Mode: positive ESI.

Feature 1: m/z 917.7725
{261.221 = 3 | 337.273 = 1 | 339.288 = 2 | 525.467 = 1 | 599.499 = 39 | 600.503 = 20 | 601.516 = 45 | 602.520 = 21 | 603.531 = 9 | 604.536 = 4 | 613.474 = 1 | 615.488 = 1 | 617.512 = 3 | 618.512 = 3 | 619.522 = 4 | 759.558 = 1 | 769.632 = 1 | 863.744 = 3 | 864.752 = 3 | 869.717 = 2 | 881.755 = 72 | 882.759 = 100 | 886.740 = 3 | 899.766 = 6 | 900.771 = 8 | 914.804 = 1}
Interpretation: Best ion formula, uncertain: C57H105O8+. Likely class: Glycerolipids. Estimated probability 0.74. Retention time: 559 s.
Peaks:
  599.499 C39H67O4+
  601.516 C39H69O4+
  603.531 C39H71O4+
  881.755 C57H101O6+ (2 H2O lost)
  899.766 C57H103O7+ (H2O lost)

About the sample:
Organism: Mus musculus
Preparation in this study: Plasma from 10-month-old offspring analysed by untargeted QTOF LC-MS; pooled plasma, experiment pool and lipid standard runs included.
This injection: treatment: maternal control diet plus BPA; time: 10 months; material: plasma
Data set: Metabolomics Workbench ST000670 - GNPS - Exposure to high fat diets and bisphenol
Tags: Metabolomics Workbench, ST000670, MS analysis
